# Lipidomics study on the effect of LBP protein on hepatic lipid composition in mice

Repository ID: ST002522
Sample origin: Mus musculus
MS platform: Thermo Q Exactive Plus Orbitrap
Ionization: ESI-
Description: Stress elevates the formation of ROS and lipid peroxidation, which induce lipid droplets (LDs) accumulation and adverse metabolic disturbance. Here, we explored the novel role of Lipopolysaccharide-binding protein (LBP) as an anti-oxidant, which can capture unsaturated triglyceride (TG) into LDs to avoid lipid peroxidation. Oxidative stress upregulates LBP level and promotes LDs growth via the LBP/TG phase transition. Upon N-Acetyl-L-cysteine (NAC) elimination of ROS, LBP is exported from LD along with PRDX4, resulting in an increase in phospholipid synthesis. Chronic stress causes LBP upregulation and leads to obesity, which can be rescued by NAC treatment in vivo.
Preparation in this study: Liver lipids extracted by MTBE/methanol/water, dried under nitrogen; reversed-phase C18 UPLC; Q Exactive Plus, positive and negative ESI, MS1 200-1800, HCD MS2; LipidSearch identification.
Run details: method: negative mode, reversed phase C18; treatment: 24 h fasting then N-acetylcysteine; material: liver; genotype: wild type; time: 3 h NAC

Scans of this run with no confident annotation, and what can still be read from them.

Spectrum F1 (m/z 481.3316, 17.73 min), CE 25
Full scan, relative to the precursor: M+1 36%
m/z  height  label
409.3119  100  C28H41O2- (loss of C3H4O2)
481.3275  40  C31H45O4- precursor
144.8868  24
448.0592  20
373.7642  20
294.6776  19
Best ion formula, uncertain: C31H45O4-. A better scan would help confirm this. Estimated probability 0.75.

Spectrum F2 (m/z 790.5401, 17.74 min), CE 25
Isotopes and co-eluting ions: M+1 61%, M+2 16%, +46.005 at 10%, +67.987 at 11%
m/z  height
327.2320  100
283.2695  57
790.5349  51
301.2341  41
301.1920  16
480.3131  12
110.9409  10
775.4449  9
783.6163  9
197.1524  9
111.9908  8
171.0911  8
Ion formula C45H77NO8P-; adduct and structure open. A better scan would help confirm this.

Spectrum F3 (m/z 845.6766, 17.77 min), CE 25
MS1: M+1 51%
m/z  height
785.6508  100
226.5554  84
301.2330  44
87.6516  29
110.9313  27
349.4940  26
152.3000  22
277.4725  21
Ion formula C47H94N2O8P-; adduct and structure open. Some main peaks are unassigned, so the spectrum may be mixed.

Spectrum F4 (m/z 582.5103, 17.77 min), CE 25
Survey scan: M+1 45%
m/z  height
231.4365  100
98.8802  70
Best ion formula, uncertain: C35H68NO5-. A better scan would help confirm this. Some main peaks are unassigned, so the spectrum may be mixed.

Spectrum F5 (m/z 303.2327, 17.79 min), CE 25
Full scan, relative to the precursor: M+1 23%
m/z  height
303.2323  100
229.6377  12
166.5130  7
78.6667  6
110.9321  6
Ion formula C20H31O2-; adduct and structure open. A better scan would help confirm this.

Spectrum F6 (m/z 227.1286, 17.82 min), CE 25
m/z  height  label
227.1284  100  C12H19O4- precursor
183.1383  86  C11H19O2- (loss of CO2)
115.9192  45
158.9752  34
165.1278  27  C11H17O- (loss of CH2O3)
209.1178  23  C12H17O3- (loss of H2O)
112.9850  12
183.1016  11  C10H15O3- (loss of C2H4O)
168.0528  10
191.1419  9
A weak lead: FA 12:2;O2, C12H20O4, [M-H]-. Estimated probability 0.53. The spectrum may be mixed.

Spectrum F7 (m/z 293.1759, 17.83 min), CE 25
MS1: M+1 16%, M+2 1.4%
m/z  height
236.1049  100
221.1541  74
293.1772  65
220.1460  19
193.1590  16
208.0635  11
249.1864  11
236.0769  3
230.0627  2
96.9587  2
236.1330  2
Mass differences fit CO2 to 249.1864. Ranked ion formulas (unconfirmed): C17H25O4- (score 0.93, explains 52%). The first would be C17H26O4 as [M-H]-. Assuming C17H25O4-: fragments: 249.1864 C16H25O2-, 221.1541 C14H21O2-, 193.1590 C13H21O-. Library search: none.

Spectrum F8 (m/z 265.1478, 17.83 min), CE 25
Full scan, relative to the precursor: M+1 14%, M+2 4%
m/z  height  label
265.1476  100  C12H25O4S- precursor
96.9590  5  HO4S-
180.0324  2
126.9043  1
229.7518  1
92.9178  1
225.0774  1
128.8419  1
Likely Dodecyl sulfate, CCCCCCCCCCCCOS(=O)(=O)O or a close isomer (C12H26O4S, [M-H]-). A better scan would help confirm this. Estimated probability 0.79.
Structure candidates for C12H26O4S [M-H]-, most likely first: Dodecyl sulfate, CCCCCCCCCCCCOS(=O)(=O)O (79%) | none of these (21%)

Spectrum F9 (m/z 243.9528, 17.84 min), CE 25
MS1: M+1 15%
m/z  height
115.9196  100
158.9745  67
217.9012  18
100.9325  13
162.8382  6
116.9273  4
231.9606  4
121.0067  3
Likely inorganic or metal-containing ion. Estimated probability 0.80.

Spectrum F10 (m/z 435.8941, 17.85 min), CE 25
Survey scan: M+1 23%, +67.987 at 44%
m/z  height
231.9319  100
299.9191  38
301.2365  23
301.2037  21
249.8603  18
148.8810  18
Likely inorganic or metal-containing ion. Estimated probability 0.65.

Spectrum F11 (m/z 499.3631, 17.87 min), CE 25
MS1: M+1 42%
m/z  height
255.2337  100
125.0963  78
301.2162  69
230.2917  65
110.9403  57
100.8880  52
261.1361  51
Ion formula C28H51O7-; adduct and structure open. A better scan would help confirm this. Some main peaks are unassigned, so the spectrum may be mixed.

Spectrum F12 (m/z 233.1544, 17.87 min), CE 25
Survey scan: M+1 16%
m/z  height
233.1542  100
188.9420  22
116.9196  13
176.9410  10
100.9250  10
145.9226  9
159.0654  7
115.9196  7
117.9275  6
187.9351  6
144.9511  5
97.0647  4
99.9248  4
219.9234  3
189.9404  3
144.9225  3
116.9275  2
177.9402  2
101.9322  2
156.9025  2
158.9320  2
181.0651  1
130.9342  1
Likely inorganic or metal-containing ion. Estimated probability 0.80.

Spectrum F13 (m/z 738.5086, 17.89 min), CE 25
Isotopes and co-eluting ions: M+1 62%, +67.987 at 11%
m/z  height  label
303.2334  100  C20H31O2-
255.2322  36  C16H31O2-
301.2368  25
738.5036  19  C41H73NO8P- precursor
301.1975  19
256.9580  12
501.0252  12
77.8971  12
470.2037  11
577.5503  11
382.2040  11
225.2842  11
279.2359  11
Likely formula C41H74NO8P ([M-H]-, ion C41H73NO8P-). A better scan would help confirm this. Estimated probability 0.84.

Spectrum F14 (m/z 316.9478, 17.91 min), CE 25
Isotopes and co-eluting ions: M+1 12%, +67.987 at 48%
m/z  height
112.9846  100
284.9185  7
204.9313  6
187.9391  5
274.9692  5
Likely inorganic or metal-containing ion. Estimated probability 0.65.

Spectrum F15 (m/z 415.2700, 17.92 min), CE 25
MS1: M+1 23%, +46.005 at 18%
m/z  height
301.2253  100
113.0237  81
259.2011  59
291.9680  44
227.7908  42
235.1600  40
Best ion formula, uncertain: C22H39O7-. A better scan would help confirm this. Some main peaks are unassigned, so the spectrum may be mixed.

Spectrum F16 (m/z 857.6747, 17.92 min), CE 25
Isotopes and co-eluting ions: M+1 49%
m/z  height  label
797.6553  100  C46H90N2O6P- (loss of C2H4O2)
606.9631  12
75.8331  10
164.4254  9
Lipid SM 42:2;O2 (C47H93N2O6P, [M+HCOO]-); chains and positions are not fixed. A better scan would help confirm this. Estimated probability 0.93.

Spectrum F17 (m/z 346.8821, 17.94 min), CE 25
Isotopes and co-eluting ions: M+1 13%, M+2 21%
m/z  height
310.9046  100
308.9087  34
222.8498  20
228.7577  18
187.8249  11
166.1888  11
Likely inorganic or metal-containing ion. Estimated probability 0.80.

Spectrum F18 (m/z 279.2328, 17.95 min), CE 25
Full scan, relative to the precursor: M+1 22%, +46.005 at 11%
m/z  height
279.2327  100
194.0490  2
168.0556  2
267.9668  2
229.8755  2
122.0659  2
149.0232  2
Ion formula C18H31O2-; adduct and structure open. Possibly formed in the source.

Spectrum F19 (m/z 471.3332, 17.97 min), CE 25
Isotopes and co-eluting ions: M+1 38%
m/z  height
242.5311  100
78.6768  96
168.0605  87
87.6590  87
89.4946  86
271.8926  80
Ion formula C26H47O7-; adduct and structure open. A better scan would help confirm this. Some main peaks are unassigned, so the spectrum may be mixed.
